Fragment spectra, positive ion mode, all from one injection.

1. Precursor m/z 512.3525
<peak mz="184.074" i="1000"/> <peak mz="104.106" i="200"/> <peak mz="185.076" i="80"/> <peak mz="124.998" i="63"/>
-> Best ion formula, uncertain: C25H55NO5PS+. Confidence 0.61. It comes off at 4.7 min.
Peak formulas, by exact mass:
104.106 C5H14NO+
124.998 C2H6O4P+

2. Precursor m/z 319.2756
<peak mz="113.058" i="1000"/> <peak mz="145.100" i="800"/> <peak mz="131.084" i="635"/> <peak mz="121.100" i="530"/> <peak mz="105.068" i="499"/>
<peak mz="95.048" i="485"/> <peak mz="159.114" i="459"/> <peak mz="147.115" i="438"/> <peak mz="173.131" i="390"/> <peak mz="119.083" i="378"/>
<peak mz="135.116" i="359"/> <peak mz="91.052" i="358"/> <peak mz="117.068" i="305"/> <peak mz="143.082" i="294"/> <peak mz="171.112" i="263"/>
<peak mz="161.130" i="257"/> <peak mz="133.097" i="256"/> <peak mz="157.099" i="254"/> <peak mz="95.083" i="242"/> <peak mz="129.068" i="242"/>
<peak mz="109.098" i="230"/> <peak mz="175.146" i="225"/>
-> Best ion formula, uncertain: C20H40K+. Another ion of the same compound would help confirm this. Some main peaks are unassigned, so the spectrum may be mixed. It comes off at 7.5 min.

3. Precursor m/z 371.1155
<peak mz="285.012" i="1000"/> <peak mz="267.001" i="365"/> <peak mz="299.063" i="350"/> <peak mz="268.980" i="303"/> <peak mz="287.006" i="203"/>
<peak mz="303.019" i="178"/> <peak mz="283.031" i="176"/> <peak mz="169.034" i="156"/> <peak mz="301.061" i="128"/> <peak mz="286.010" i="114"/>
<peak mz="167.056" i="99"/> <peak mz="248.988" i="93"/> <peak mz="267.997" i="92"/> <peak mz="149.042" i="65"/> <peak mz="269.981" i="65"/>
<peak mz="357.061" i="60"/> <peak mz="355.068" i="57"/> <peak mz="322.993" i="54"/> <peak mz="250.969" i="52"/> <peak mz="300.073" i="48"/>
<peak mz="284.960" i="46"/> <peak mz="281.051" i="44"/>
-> Reads as siloxane background ion. Confidence 0.95. It comes off at 10.0 min.

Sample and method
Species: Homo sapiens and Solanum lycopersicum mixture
Acquired on: maXis
This injection: material: mixture of human serum (NIST SRM 1950), human fecal extracts and tomato seedling extract; serum percent: 75; extract: 70/30 methanol/water, SPE Oasis HLB
Project: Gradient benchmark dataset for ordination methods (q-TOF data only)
